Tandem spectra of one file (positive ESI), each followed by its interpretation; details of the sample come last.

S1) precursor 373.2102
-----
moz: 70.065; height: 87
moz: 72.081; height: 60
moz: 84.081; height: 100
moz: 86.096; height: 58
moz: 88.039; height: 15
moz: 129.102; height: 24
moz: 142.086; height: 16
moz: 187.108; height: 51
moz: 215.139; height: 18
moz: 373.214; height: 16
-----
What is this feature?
Possibly a dimer of the ion at 187.108. Fragments with one fitting formula: 142.086 C7H12NO2+, 129.102 C6H13N2O+, 88.039 C3H6NO2+, 86.096 C5H12N+, 84.081 C5H10N+, 72.081 C4H10N+, 70.065 C4H8N+. Retention time: 180 s.

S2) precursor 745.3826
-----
moz: 70.065; height: 49; ion: C4H8N+
moz: 84.044; height: 37; ion: C4H6NO+
moz: 86.096; height: 36; ion: C5H12N+
moz: 101.071; height: 41; ion: C4H9N2O+
moz: 102.055; height: 69; ion: C4H8NO2+
moz: 116.071; height: 13; ion: C5H10NO2+
moz: 129.066; height: 49; ion: C5H9N2O2+
moz: 175.119; height: 18; ion: C6H15N4O2+
moz: 258.108; height: 19; ion: C10H16N3O5+
moz: 745.382; height: 100; ion: C30H53N10O12+ (precursor)
-----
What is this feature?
Likely formula C30H52N10O12 ([M+H]+, ion C30H53N10O12+). Likely class: Polypeptides. Confidence 0.88. Retention time: 183 s.

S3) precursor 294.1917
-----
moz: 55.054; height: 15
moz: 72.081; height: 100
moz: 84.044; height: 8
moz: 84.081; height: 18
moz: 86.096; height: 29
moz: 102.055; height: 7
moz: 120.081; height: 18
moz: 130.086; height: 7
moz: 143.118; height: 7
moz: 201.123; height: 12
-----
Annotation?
Fragments with one fitting formula: 143.118 C7H15N2O+, 130.086 C6H12NO2+, 102.055 C4H8NO2+, 86.096 C5H12N+, 84.081 C5H10N+, 84.044 C4H6NO+, 72.081 C4H10N+, 55.054 C4H7+. Formula candidates: C14H24N5O2+, score 0.21. Retention time: 187 s.

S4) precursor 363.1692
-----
moz: 70.065; height: 21; ion: C4H8N+
moz: 72.081; height: 100; ion: C4H10N+
moz: 84.081; height: 13; ion: C5H10N+
moz: 86.096; height: 41; ion: C5H12N+
moz: 110.071; height: 25; ion: C5H8N3+
moz: 127.086; height: 19; ion: C6H11N2O+
moz: 141.102; height: 22; ion: C7H13N2O+
moz: 169.097; height: 14; ion: C8H13N2O2+
moz: 186.124; height: 70; ion: C8H16N3O2+
moz: 214.118; height: 33; ion: C9H16N3O3+
-----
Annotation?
[M+H]+ of C14H26N4O5S; a weak lead is Asn-Val-Met, CSCCC(NC(=O)C(NC(=O)C(N)CC(N)=O)C(C)C)C(=O)O or something close to it. Likely class: Polypeptides. Confidence 0.62. Retention time: 189 s.
Chance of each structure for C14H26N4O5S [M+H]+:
  62% Asn-Val-Met, CSCCC(NC(=O)C(NC(=O)C(N)CC(N)=O)C(C)C)C(=O)O
  38% none of these

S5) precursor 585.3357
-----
moz: 70.065; height: 100; ion: C4H8N+
moz: 72.081; height: 11; ion: C4H10N+
moz: 84.081; height: 12; ion: C5H10N+
moz: 110.071; height: 13; ion: C5H8N3+
moz: 112.087; height: 24; ion: C5H10N3+
moz: 129.102; height: 9; ion: C6H13N2O+
moz: 169.133; height: 9; ion: C9H17N2O+
moz: 211.155; height: 21; ion: C10H19N4O+
moz: 371.203; height: 24; ion: C15H27N6O5+
moz: 585.335; height: 64; ion: C25H45N8O8+ (precursor)
-----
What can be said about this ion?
Likely formula C25H44N8O8 ([M+H]+, ion C25H45N8O8+). Confidence 0.81. Retention time: 193 s.

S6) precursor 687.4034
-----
moz: 70.065; height: 30; ion: C4H8N+
moz: 84.081; height: 53; ion: C5H10N+
moz: 86.096; height: 100; ion: C5H12N+
moz: 110.071; height: 14; ion: C5H8N3+
moz: 129.102; height: 23; ion: C6H13N2O+
moz: 130.086; height: 11; ion: C6H12NO2+
moz: 147.113; height: 11; ion: C6H15N2O2+
moz: 199.180; height: 12; ion: C11H23N2O+
moz: 203.102; height: 8; ion: C8H15N2O4+
moz: 687.403; height: 78; ion: C30H55N8O10+ (precursor)
-----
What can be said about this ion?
Ion formula probably C30H55N8O10+. A better scan would help confirm this. Confidence 0.90. Retention time: 196 s.

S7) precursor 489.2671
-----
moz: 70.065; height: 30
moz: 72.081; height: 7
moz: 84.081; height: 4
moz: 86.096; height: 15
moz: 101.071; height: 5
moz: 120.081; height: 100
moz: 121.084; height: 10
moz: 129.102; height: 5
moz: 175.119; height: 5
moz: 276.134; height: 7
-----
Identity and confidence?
Fragments with one fitting formula: 120.081 C8H10N+, 86.096 C5H12N+, 72.081 C4H10N+, 70.065 C4H8N+. Retention time: 200 s.

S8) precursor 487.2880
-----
moz: 70.065; height: 52; ion: C4H8N+
moz: 72.081; height: 69; ion: C4H10N+
moz: 84.044; height: 25; ion: C4H6NO+
moz: 84.081; height: 42; ion: C5H10N+
moz: 86.096; height: 100; ion: C5H12N+
moz: 110.071; height: 13; ion: C5H8N3+
moz: 129.102; height: 22; ion: C6H13N2O+
moz: 130.050; height: 11; ion: C5H8NO3+
moz: 147.076; height: 12; ion: C5H11N2O3+
moz: 228.134; height: 12; ion: C10H18N3O3+
-----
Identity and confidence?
Ion formula probably C21H39N6O7+. Another ion of the same compound would help confirm this. Confidence 0.69. Retention time: 201 s.

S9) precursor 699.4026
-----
moz: 70.065; height: 100; ion: C4H8N+
moz: 84.081; height: 15; ion: C5H10N+
moz: 86.096; height: 18; ion: C5H12N+
moz: 129.102; height: 9; ion: C6H13N2O+
moz: 131.081; height: 8; ion: C5H11N2O2+
moz: 157.097; height: 9; ion: C7H13N2O2+
moz: 167.081; height: 21; ion: C8H11N2O2+
moz: 185.092; height: 11; ion: C8H13N2O3+
moz: 244.165; height: 16; ion: C11H22N3O3+
moz: 699.403; height: 27; ion: C31H55N8O10+ (precursor)
-----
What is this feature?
Ion formula probably C31H55N8O10+. Confidence 0.72. Retention time: 203 s.

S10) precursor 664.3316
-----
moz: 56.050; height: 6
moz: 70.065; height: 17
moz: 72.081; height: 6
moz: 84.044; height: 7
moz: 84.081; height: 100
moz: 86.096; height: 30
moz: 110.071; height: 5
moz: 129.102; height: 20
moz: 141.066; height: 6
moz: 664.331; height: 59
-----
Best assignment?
Fragments with one fitting formula: 141.066 C6H9N2O2+, 129.102 C6H13N2O+, 110.071 C5H8N3+, 86.096 C5H12N+, 84.081 C5H10N+, 84.044 C4H6NO+, 72.081 C4H10N+, 70.065 C4H8N+, 56.050 C3H6N+. Retention time: 207 s.

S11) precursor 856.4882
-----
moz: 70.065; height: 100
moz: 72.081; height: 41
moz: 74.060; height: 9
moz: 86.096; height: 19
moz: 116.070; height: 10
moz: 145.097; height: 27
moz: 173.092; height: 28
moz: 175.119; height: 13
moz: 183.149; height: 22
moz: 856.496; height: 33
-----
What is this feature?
Fragments with one fitting formula: 173.092 C7H13N2O3+, 145.097 C6H13N2O2+, 116.070 C5H10NO2+, 86.096 C5H12N+, 74.060 C3H8NO+, 72.081 C4H10N+, 70.065 C4H8N+. Retention time: 209 s.

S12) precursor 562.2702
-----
moz: 70.065; height: 77; ion: C4H8N+
moz: 72.081; height: 62; ion: C4H10N+
moz: 74.060; height: 50; ion: C3H8NO+
moz: 84.044; height: 94; ion: C4H6NO+
moz: 86.096; height: 93; ion: C5H12N+
moz: 102.055; height: 100; ion: C4H8NO2+
moz: 173.092; height: 46; ion: C7H13N2O3+
moz: 201.087; height: 45; ion: C8H13N2O4+
moz: 203.102; height: 42; ion: C8H15N2O4+
moz: 231.097; height: 62; ion: C9H15N2O5+
-----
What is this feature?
Likely formula C23H39N5O11 ([M+H]+, ion C23H40N5O11+). Confidence 0.76. Retention time: 211 s.

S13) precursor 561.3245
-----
moz: 70.065; height: 44; ion: C4H8N+
moz: 72.081; height: 100; ion: C4H10N+
moz: 84.044; height: 33; ion: C4H6NO+
moz: 86.096; height: 75; ion: C5H12N+
moz: 101.071; height: 34; ion: C4H9N2O+
moz: 187.144; height: 99; ion: C9H19N2O2+
moz: 215.139; height: 51; ion: C10H19N2O3+
moz: 228.134; height: 31; ion: C10H18N3O3+
moz: 230.113; height: 40; ion: C9H16N3O4+
moz: 248.124; height: 41; ion: C9H18N3O5+
-----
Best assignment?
Likely formula C24H44N6O9 ([M+H]+, ion C24H45N6O9+). Confidence 0.71. Retention time: 214 s.

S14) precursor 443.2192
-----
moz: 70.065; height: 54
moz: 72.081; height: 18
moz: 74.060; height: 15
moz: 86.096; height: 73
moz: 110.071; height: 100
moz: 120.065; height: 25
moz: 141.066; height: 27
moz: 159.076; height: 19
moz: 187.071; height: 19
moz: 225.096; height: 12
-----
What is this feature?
Fragments with one fitting formula: 159.076 C6H11N2O3+, 141.066 C6H9N2O2+, 120.065 C4H10NO3+, 110.071 C5H8N3+, 86.096 C5H12N+, 74.060 C3H8NO+, 72.081 C4H10N+, 70.065 C4H8N+. Retention time: 216 s.

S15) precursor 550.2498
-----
moz: 60.045; height: 15; ion: C2H6NO+
moz: 70.065; height: 100; ion: C4H8N+
moz: 84.044; height: 32; ion: C4H6NO+
moz: 84.081; height: 36; ion: C5H10N+
moz: 86.096; height: 16; ion: C5H12N+
moz: 102.055; height: 17; ion: C4H8NO2+
moz: 120.081; height: 47; ion: C8H10N+
moz: 129.102; height: 25; ion: C6H13N2O+
moz: 187.108; height: 65; ion: C8H15N2O3+
moz: 235.107; height: 18; ion: C12H15N2O3+
-----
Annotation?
Likely formula C25H35N5O9 ([M+H]+, ion C25H36N5O9+). Likely class: Polypeptides. Confidence 0.89. Retention time: 219 s.
Chance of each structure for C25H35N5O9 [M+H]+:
  19% CC(NC(=O)C1CCCN1C(=O)C(NC(=O)C(Cc1ccccc1)NC(=O)C(N)CC(=O)O)C(C)O)C(=O)O (in silico)
  81% none of these

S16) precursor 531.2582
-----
moz: 70.065; height: 100; ion: C4H8N+
moz: 72.081; height: 16; ion: C4H10N+
moz: 84.044; height: 5; ion: C4H6NO+
moz: 86.096; height: 12; ion: C5H12N+
moz: 141.102; height: 24; ion: C7H13N2O+
moz: 150.058; height: 5; ion: C5H12NO2S+
moz: 169.097; height: 21; ion: C8H13N2O2+
moz: 186.124; height: 8; ion: C8H16N3O2+
moz: 229.154; height: 12; ion: C11H21N2O3+
moz: 318.148; height: 39
-----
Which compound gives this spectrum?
Ion formula probably C22H39N6O7S+. Confidence 0.70. Retention time: 223 s.
Chance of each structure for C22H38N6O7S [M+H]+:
  17% CSCCC(NC(=O)C(C)NC(=O)C1CCCN1C(=O)C(NC(=O)C(N)CC(N)=O)C(C)C)C(=O)O (in silico)
  83% none of these

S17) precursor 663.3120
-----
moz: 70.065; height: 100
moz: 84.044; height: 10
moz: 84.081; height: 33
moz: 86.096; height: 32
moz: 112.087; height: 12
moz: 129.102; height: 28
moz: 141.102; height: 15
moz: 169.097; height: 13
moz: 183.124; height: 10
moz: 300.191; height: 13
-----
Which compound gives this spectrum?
Fragments with one fitting formula: 169.097 C8H13N2O2+, 141.102 C7H13N2O+, 129.102 C6H13N2O+, 112.087 C5H10N3+, 86.096 C5H12N+, 84.081 C5H10N+, 84.044 C4H6NO+, 70.065 C4H8N+. Retention time: 225 s.

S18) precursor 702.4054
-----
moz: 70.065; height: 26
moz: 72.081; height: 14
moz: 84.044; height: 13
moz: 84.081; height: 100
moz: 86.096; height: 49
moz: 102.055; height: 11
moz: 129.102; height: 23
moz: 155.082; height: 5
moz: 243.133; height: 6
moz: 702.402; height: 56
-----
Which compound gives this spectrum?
Fragments with one fitting formula: 129.102 C6H13N2O+, 102.055 C4H8NO2+, 86.096 C5H12N+, 84.081 C5H10N+, 84.044 C4H6NO+, 72.081 C4H10N+, 70.065 C4H8N+. Retention time: 226 s.

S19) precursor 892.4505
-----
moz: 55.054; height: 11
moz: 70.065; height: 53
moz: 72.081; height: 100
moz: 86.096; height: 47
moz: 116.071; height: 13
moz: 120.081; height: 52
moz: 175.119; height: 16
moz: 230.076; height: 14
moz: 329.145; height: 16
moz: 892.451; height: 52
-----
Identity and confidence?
Fragments with one fitting formula: 120.081 C8H10N+, 116.071 C5H10NO2+, 86.096 C5H12N+, 72.081 C4H10N+, 70.065 C4H8N+, 55.054 C4H7+. Retention time: 229 s.

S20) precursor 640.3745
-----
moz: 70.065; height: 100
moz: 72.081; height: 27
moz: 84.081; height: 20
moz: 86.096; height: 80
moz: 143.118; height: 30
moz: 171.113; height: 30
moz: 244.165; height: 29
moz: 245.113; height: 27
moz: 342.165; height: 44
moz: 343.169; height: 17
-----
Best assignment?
Likely formula C30H50N6O9 ([M+H]+, ion C30H51N6O9+). The selected precursor is its M+1 isotope peak. Confidence 0.91. Retention time: 231 s.

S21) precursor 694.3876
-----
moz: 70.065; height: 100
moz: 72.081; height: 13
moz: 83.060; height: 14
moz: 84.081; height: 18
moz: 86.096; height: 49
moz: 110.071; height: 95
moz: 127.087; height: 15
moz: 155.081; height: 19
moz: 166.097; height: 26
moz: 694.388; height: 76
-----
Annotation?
Formula candidates: C33H57N3NaO11+, score 0.83. If right, neutral C33H57N3O11, [M+Na]+. If C33H57N3NaO11+: fragments: 166.097 C8H12N3O+, 155.081 C7H11N2O2+, 127.087 C6H11N2O+, 110.071 C5H8N3+, 86.096 C5H12N+, 84.081 C5H10N+, 83.060 C4H7N2+, 72.081 C4H10N+, 70.065 C4H8N+. Retention time: 235 s.

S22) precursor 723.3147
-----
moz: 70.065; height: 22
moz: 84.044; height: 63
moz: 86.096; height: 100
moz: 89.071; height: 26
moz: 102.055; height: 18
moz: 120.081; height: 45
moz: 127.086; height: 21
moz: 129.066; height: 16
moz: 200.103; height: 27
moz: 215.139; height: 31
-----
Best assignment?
Fragments with one fitting formula: 129.066 C5H9N2O2+, 127.086 C6H11N2O+, 120.081 C8H10N+, 102.055 C4H8NO2+, 89.071 C3H9N2O+, 86.096 C5H12N+, 84.044 C4H6NO+, 70.065 C4H8N+. Retention time: 235 s.

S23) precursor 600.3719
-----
moz: 70.065; height: 30; ion: C4H8N+
moz: 72.081; height: 48; ion: C4H10N+
moz: 84.044; height: 16; ion: C4H6NO+
moz: 86.096; height: 100; ion: C5H12N+
moz: 101.071; height: 12; ion: C4H9N2O+
moz: 143.118; height: 11; ion: C7H15N2O+
moz: 171.113; height: 14; ion: C8H15N2O2+
moz: 242.150; height: 16; ion: C11H20N3O3+
moz: 299.171; height: 10; ion: C13H23N4O4+
moz: 483.292; height: 11; ion: C22H39N6O6+
-----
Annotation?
Likely formula C27H49N7O8 ([M+H]+, ion C27H50N7O8+). Confidence 0.74. Retention time: 236 s.

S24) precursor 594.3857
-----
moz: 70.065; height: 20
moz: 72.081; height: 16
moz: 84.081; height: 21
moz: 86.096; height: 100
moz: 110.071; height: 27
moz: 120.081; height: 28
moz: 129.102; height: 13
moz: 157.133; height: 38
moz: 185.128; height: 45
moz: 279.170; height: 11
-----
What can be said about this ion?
Formula candidates: C30H52N5O7+, score 0.89. If right, neutral C30H51N5O7, [M+H]+. If C30H52N5O7+: peaks explained: 279.170 C15H23N2O3+, 185.128 C9H17N2O2+, 157.133 C8H17N2O+, 129.102 C6H13N2O+, 120.081 C8H10N+, 110.071 C5H8N3+, 86.096 C5H12N+, 84.081 C5H10N+, 72.081 C4H10N+, 70.065 C4H8N+. Retention time: 243 s.

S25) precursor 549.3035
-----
moz: 70.065; height: 17; ion: C4H8N+
moz: 72.081; height: 100; ion: C4H10N+
moz: 86.096; height: 14; ion: C5H12N+
moz: 120.081; height: 11; ion: C8H10N+
moz: 143.118; height: 20; ion: C7H15N2O+
moz: 171.113; height: 10; ion: C8H15N2O2+
moz: 214.118; height: 18; ion: C9H16N3O3+
moz: 285.156; height: 22; ion: C12H21N4O4+
moz: 356.228; height: 17; ion: C16H30N5O4+
moz: 384.223; height: 20; ion: C17H30N5O5+
-----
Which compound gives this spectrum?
Ion formula probably C26H41N6O7+. A better scan would help confirm this. Confidence 0.73. Retention time: 250 s.
Chance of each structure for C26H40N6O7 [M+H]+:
  12% CC(NC(=O)C(NC(=O)C(NC(=O)C(Cc1ccccc1)NC(=O)C(N)CC(N)=O)C(C)C)C(C)C)C(=O)O (in silico)
  88% none of these

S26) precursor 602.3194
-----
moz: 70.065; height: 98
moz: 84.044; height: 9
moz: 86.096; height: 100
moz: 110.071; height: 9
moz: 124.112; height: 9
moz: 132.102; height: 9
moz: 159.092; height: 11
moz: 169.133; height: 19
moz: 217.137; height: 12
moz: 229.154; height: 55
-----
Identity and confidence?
Fragments with one fitting formula: 169.133 C9H17N2O+, 159.092 C10H11N2+, 132.102 C6H14NO2+, 124.112 C8H14N+, 110.071 C5H8N3+, 86.096 C5H12N+, 84.044 C4H6NO+, 70.065 C4H8N+. Retention time: 255 s.

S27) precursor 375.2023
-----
moz: 85.039; height: 49; ion: C3H5N2O+
moz: 86.096; height: 29; ion: C5H12N+
moz: 130.065; height: 20; ion: C9H8N+
moz: 132.081; height: 100; ion: C9H10N+
moz: 159.092; height: 48; ion: C10H11N2+
moz: 169.076; height: 18; ion: C11H9N2+
moz: 170.060; height: 28; ion: C11H8NO+
moz: 187.087; height: 53; ion: C11H11N2O+
moz: 216.113; height: 67; ion: C12H14N3O+
moz: 244.108; height: 99; ion: C13H14N3O2+
-----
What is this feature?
[M+H]+ of C19H26N4O4; a weak lead is CC(C)CC(NC(=O)C(Cc1c[nH]c2ccccc12)NC(=O)CN)C(=O)O or something close to it. Confidence 0.52. Retention time: 261 s.
Chance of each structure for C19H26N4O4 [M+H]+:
  6% CC(C)CC(NC(=O)C(Cc1c[nH]c2ccccc12)NC(=O)CN)C(=O)O
  6% CCC(C)C(NC(=O)C(Cc1c[nH]c2ccccc12)NC(=O)CN)C(=O)O
  88% none of these

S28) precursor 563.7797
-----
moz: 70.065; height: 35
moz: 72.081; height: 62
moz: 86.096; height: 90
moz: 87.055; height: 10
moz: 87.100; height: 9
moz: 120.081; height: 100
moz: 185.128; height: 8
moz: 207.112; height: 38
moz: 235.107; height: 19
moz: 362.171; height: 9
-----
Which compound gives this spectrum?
Fragments with one fitting formula: 120.081 C8H10N+, 87.055 C3H7N2O+, 86.096 C5H12N+, 72.081 C4H10N+, 70.065 C4H8N+. Retention time: 262 s.

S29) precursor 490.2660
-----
moz: 70.065; height: 100; ion: C4H8N+
moz: 86.096; height: 32; ion: C5H12N+
moz: 120.081; height: 16; ion: C8H10N+
moz: 141.102; height: 4; ion: C7H13N2O+
moz: 155.118; height: 7; ion: C8H15N2O+
moz: 183.112; height: 4
moz: 200.139; height: 11; ion: C9H18N3O2+
moz: 228.134; height: 4
moz: 229.154; height: 15; ion: C11H21N2O3+
moz: 263.139; height: 55; ion: C14H19N2O3+
-----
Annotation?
The ion is C24H36N5O6+. A better scan would help confirm this. Confidence 0.94. Retention time: 264 s.

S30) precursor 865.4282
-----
moz: 70.065; height: 20; ion: C4H8N+
moz: 86.096; height: 100; ion: C5H12N+
moz: 120.081; height: 32; ion: C8H10N+
moz: 157.133; height: 33; ion: C8H17N2O+
moz: 185.128; height: 14; ion: C9H17N2O2+
moz: 201.123; height: 26; ion: C9H17N2O3+
moz: 229.118; height: 10; ion: C10H17N2O4+
moz: 235.107; height: 15; ion: C12H15N2O3+
moz: 263.103; height: 9; ion: C13H15N2O4+
moz: 300.155; height: 11; ion: C13H22N3O5+
-----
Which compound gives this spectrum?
Ion formula probably C39H61N8O14+. Confidence 0.65. Retention time: 271 s.

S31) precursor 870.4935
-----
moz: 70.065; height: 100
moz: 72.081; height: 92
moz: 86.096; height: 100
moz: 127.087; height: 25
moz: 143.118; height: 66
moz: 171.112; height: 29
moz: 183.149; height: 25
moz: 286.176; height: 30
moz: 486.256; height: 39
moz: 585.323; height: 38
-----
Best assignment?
Fragments with one fitting formula: 171.112 C8H15N2O2+, 143.118 C7H15N2O+, 127.087 C6H11N2O+, 86.096 C5H12N+, 72.081 C4H10N+, 70.065 C4H8N+. Retention time: 272 s.

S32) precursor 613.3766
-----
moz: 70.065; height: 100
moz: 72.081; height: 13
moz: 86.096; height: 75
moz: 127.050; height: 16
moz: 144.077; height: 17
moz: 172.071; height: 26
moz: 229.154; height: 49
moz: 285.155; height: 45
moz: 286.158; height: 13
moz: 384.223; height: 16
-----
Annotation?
Likely formula C28H49N7O8 ([M+H]+, ion C28H50N7O8+). The selected precursor is its M+1 isotope peak. Confidence 0.79. Retention time: 272 s.

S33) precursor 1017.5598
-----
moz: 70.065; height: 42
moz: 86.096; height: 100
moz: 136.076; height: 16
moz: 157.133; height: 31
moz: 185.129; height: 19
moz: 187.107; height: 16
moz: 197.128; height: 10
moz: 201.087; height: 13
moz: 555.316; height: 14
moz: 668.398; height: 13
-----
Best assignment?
Fragments with one fitting formula: 157.133 C8H17N2O+, 136.076 C8H10NO+, 86.096 C5H12N+, 70.065 C4H8N+. Retention time: 274 s.

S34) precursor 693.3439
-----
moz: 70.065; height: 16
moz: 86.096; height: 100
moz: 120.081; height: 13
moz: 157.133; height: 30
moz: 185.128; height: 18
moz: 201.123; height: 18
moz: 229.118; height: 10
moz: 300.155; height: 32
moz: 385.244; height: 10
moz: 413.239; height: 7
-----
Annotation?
Fragments with one fitting formula: 157.133 C8H17N2O+, 120.081 C8H10N+, 86.096 C5H12N+, 70.065 C4H8N+. Retention time: 276 s.

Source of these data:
Sample origin: Mus musculus
MS platform: Q Exactive
Sample: genotype: Baat knockout; material: duodenum; extract: 70% methanol
Title: BAAT knockout mouse metabolome
Tags: Mouse, bile acid, BAAT
